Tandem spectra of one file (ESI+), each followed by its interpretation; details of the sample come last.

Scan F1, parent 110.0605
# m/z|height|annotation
55.019|119|C3H3O+ (loss of C3H5N)
55.055|461|C4H7+ (loss of C2HNO)
57.034|75|C3H5O+ (loss of C3H3N)
65.039|224|C5H5+ (loss of CH3NO)
67.043|110|
67.055|218|C5H7+ (loss of HNCO)
68.050|273|C4H6N+ (loss of C2H2O)
68.058|74|
69.034|196|C4H5O+ (loss of C2H3N)
69.071|79|
81.071|66|
82.053|81|
82.066|616|C5H8N+ (loss of CO)
83.050|1020|C5H7O+ (loss of HCN)
83.061|242|
91.055|98|
92.050|65|C6H6N+ (loss of H2O)
93.046|126|
93.070|234|
110.061|10000|C6H8NO+ precursor
Assignment: Likely formula C6H7NO ([M+H]+, ion C6H8NO+). Estimated probability 0.70. Observed at 677 s.

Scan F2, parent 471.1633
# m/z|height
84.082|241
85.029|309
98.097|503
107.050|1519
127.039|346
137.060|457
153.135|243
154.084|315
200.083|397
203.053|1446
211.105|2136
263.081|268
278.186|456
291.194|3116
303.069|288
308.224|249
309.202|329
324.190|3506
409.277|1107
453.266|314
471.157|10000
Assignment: Composition C20H32KO10+; not identified further. This ion alone may not settle the call. Observed at 675 s.

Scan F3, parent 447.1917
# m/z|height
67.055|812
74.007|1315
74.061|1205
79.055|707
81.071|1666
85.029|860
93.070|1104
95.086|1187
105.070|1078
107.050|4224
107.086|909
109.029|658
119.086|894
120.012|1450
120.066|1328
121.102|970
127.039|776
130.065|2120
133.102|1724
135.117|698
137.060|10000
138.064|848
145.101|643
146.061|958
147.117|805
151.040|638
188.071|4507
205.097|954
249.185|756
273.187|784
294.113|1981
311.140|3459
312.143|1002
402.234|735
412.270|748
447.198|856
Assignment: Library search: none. Formula: undetermined. By mass alone: 145.101 C11H13+, 135.117 C10H15+, 133.102 C10H13+, 130.065 C9H8N+, 127.039 C6H7O3+, 121.102 C9H13+, 120.066 C4H10NO3+, 119.086 C9H11+, 109.029 C6H5O2+, 107.086 C8H11+, 107.050 C7H7O+, 105.070 C8H9+, 95.086 C7H11+, 93.070 C7H9+, 85.029 C4H5O2+, 81.071 C6H9+, 79.055 C6H7+, 74.061 C3H8NO+, 67.055 C5H7+. Often a marker: 130.065 (indole methylene); isomers are possible. Observed at 676 s.

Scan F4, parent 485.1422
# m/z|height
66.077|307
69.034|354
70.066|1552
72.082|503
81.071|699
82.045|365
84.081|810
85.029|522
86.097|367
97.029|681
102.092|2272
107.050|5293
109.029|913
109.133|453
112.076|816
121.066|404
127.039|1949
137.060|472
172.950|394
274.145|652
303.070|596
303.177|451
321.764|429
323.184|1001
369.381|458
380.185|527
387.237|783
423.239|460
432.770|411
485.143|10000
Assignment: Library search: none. Formula: undetermined. By mass alone: 137.060 C8H9O2+, 127.039 C6H7O3+, 121.066 C8H9O+, 112.076 C6H10NO+, 109.029 C6H5O2+, 107.050 C7H7O+, 102.092 C5H12NO+, 97.029 C5H5O2+, 86.097 C5H12N+, 84.081 C5H10N+, 81.071 C6H9+, 70.066 C4H8N+. Often a marker: 84.081 (lysine or pipecolate immonium), 70.066 (proline immonium); isomers are possible. Observed at 677 s.

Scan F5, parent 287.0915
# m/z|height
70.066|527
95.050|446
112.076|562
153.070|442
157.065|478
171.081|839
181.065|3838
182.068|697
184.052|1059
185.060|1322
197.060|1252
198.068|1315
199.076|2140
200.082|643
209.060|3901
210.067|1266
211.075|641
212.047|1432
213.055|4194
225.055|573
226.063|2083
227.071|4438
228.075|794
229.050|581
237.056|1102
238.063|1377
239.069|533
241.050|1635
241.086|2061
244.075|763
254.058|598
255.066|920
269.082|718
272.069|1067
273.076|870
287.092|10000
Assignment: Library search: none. Formula: undetermined. Precursor loses CH4O to 255.066, CH2O2 to 241.086, C2H6O to 241.050, C2H4O2 to 227.071. By mass alone: 157.065 C11H9O+, 112.076 C6H10NO+, 95.050 C6H7O+. Observed at 672 s.

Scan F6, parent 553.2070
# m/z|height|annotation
65.070|502|
70.066|555|
85.029|649|C4H5O2+
95.050|778|C6H7O+
107.050|10000|C7H7O+
107.086|572|C8H11+
131.049|1178|C9H7O+
135.118|692|C10H15+
137.060|6260|C8H9O2+
138.063|900|
147.044|1189|C9H7O2+
161.060|2186|C10H9O2+
163.076|767|C10H11O2+
167.071|1315|C9H11O3+
177.055|1442|C10H9O3+
179.071|5381|C10H11O3+
201.056|724|C12H9O3+
221.082|834|C12H13O4+
291.362|640|
315.122|834|
355.116|928|
395.836|654|
400.440|537|
513.592|660|
536.197|695|
Assignment: Tentative composition C30H33O10+. Estimated probability 0.60. Observed at 671 s.

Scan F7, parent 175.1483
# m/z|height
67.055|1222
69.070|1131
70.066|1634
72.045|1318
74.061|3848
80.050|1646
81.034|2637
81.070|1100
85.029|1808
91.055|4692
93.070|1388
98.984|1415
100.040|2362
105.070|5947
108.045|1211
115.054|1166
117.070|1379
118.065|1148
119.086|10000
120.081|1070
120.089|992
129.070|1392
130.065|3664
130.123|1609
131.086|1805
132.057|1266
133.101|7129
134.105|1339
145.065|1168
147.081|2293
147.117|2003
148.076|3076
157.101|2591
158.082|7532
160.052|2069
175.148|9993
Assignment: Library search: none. Formula: undetermined. Precursor loses C2H4 to 147.117, C3H6 to 133.101, C4H8 to 119.086. By mass alone: 147.117 C11H15+, 133.101 C10H13+, 119.086 C9H11+, 117.070 C9H9+, 105.070 C8H9+, 93.070 C7H9+, 91.055 C7H7+, 81.070 C6H9+, 69.070 C5H9+, 67.055 C5H7+. Often a marker: 91.055 (benzyl or tropylium); isomers are possible. Observed at 677 s.

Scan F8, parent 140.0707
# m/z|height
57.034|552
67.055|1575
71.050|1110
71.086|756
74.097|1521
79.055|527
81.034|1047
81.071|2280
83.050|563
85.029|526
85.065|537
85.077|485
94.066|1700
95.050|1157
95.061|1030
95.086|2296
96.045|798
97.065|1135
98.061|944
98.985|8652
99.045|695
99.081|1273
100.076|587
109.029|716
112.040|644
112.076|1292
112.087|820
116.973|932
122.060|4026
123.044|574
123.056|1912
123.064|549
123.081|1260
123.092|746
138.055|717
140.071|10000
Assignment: Composition C7H10NO2+; not identified further. Observed at 674 s.

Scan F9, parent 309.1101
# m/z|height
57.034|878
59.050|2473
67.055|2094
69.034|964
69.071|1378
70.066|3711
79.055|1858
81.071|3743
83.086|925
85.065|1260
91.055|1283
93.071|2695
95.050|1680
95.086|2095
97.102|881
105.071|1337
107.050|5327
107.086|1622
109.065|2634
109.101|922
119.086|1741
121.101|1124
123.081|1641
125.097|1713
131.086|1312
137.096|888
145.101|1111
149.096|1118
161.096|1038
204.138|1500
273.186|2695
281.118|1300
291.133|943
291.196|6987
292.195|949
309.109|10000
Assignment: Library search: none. Formula: undetermined. By mass alone: 131.086 C10H11+, 125.097 C8H13O+, 123.081 C8H11O+, 119.086 C9H11+, 109.101 C8H13+, 109.065 C7H9O+, 107.086 C8H11+, 107.050 C7H7O+, 105.071 C8H9+, 97.102 C7H13+, 95.086 C7H11+, 95.050 C6H7O+, 93.071 C7H9+, 91.055 C7H7+, 85.065 C5H9O+, 83.086 C6H11+, 81.071 C6H9+, 79.055 C6H7+, 70.066 C4H8N+, 69.034 C4H5O+, 57.034 C3H5O+. Often a marker: 91.055 (benzyl or tropylium), 70.066 (proline immonium); isomers are possible. Observed at 679 s.

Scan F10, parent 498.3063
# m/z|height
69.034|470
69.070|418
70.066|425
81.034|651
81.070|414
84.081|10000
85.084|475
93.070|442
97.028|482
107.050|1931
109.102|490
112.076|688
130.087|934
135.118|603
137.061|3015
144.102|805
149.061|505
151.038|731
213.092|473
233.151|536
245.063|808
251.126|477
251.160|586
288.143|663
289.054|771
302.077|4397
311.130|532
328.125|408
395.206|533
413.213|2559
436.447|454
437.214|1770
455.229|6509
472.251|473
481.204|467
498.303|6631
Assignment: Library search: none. Formula: undetermined. By mass alone: 144.102 C7H14NO2+, 137.061 C8H9O2+, 135.118 C10H15+, 130.087 C6H12NO2+, 112.076 C6H10NO+, 107.050 C7H7O+, 84.081 C5H10N+, 81.034 C5H5O+. Often a marker: 84.081 (lysine or pipecolate immonium); isomers are possible. Observed at 674 s.

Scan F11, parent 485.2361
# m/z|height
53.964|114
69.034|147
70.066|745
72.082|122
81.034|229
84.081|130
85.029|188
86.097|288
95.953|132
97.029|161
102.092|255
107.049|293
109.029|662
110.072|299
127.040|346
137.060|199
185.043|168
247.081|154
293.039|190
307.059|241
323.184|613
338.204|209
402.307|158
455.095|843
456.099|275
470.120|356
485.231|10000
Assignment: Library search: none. Formula: undetermined. Precursor loses C6H10O5 to 323.184. By mass alone: 137.060 C8H9O2+, 127.040 C6H7O3+, 110.072 C5H8N3+, 109.029 C6H5O2+, 107.049 C7H7O+, 102.092 C5H12NO+, 97.029 C5H5O2+, 86.097 C5H12N+, 85.029 C4H5O2+, 84.081 C5H10N+, 81.034 C5H5O+, 70.066 C4H8N+, 69.034 C4H5O+. Often a marker: 110.072 (histidine immonium), 86.097 (leucine or isoleucine immonium), 84.081 (lysine or pipecolate immonium); isomers are possible. Observed at 674 s.

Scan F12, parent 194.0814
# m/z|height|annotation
67.055|1071|C5H7+
69.071|1526|C5H9+
71.050|604|C4H7O+
79.055|2686|C6H7+
81.071|3706|C6H9+
83.086|659|
89.060|1332|C4H9O2+
91.055|979|C7H7+
93.070|7207|C7H9+
95.050|649|C6H7O+ (loss of C4H5NO2)
95.086|3796|C7H11+ (loss of C3HNO3)
97.065|699|C6H9O+ (loss of C4H3NO2)
98.061|687|C5H8NO+ (loss of C5H4O2)
99.081|2107|
100.040|762|C4H6NO2+ (loss of C6H6O)
105.071|666|C8H9+ (loss of C2H3NO3)
107.050|1294|C7H7O+ (loss of C3H5NO2)
107.086|3801|C8H11+ (loss of C2HNO3)
111.081|899|C7H11O+ (loss of C3HNO2)
121.065|1608|C8H9O+ (loss of C2H3NO2)
121.102|3120|
125.096|1088|
131.086|583|
133.102|1260|
135.044|2439|C8H7O2+ (loss of C2H5NO)
135.081|1417|C9H11O+ (loss of CHNO2)
135.117|10000|
137.133|794|
145.029|656|C9H5O2+ (loss of CH7NO)
149.133|1978|
154.063|680|
159.117|1512|
177.054|1058|
177.128|3250|
177.164|2686|
194.081|1691|C10H12NO3+ precursor
Assignment: Tentative composition C10H12NO3+. Estimated probability 0.79. Observed at 676 s.

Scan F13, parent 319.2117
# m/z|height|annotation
67.055|2520|C5H7+
69.071|4685|C5H9+
70.066|899|
79.055|3162|C6H7+
81.071|2913|C6H9+
83.086|3630|C6H11+
91.054|2072|C7H7+
93.070|3547|C7H9+
95.050|2668|C6H7O+
95.086|2986|C7H11+
97.065|2419|C6H9O+
99.081|901|C6H11O+
105.070|3079|C8H9+
107.086|4541|C8H11+
109.065|1028|C7H9O+
109.102|2502|C8H13+
111.081|1512|C7H11O+
117.070|941|C9H9+
119.086|1400|C9H11+
121.102|1295|C9H13+
125.097|9263|C8H13O+
131.086|1453|C10H11+
135.080|934|C9H11O+
137.096|957|C9H13O+
145.101|1018|C11H13+
149.096|2405|C10H13O+
151.039|956|C8H7O3+
201.164|1162|C15H21+
206.118|8369|
209.116|1194|
229.159|968|C16H21O+ (loss of H10O5)
247.169|3052|
265.179|10000|
266.184|1479|
283.190|4143|
302.175|894|
Assignment: Likely formula C16H30O6 ([M+H]+, ion C16H31O6+). Estimated probability 0.97. Observed at 678 s.

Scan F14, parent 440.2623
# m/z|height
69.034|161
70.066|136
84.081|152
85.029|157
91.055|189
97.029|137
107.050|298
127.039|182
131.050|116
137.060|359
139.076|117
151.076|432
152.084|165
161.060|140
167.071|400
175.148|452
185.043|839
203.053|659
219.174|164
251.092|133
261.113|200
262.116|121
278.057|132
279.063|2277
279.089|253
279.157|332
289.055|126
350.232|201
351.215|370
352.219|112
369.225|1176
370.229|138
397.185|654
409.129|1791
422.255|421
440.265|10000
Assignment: Tentative composition C21H39NNaO7+. This ion alone may not settle the call. Observed at 673 s.

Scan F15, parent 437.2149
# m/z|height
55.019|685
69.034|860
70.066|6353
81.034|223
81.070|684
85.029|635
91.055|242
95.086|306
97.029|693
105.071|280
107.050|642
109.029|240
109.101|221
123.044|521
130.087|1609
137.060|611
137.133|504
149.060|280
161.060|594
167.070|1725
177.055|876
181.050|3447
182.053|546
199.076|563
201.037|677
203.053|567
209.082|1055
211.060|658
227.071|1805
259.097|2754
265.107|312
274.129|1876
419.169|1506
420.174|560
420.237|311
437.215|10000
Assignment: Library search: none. Formula: undetermined. By mass alone: 137.133 C10H17+, 130.087 C6H12NO2+, 123.044 C7H7O2+, 107.050 C7H7O+, 97.029 C5H5O2+, 85.029 C4H5O2+, 81.070 C6H9+, 69.034 C4H5O+. Observed at 672 s.

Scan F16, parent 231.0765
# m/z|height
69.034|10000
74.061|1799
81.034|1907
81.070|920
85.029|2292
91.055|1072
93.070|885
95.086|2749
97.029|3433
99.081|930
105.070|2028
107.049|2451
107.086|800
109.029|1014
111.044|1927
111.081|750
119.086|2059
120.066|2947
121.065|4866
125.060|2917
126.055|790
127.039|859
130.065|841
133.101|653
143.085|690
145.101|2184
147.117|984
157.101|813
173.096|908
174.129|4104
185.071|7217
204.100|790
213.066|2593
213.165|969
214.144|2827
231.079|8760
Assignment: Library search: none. Formula: undetermined. Precursor loses H2O to 213.066, CH2O2 to 185.071. By mass alone: 130.065 C9H8N+, 125.060 C7H9O2+, 121.065 C8H9O+, 120.066 C4H10NO3+, 111.081 C7H11O+, 111.044 C6H7O2+, 109.029 C6H5O2+, 107.086 C8H11+, 107.049 C7H7O+, 105.070 C8H9+, 99.081 C6H11O+, 97.029 C5H5O2+, 93.070 C7H9+, 91.055 C7H7+, 85.029 C4H5O2+, 81.070 C6H9+, 81.034 C5H5O+, 74.061 C3H8NO+. Observed at 673 s.

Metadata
Species: Cyrtopodium glutiniferum
Mass spectrometer: Q Exactive Plus
Preparation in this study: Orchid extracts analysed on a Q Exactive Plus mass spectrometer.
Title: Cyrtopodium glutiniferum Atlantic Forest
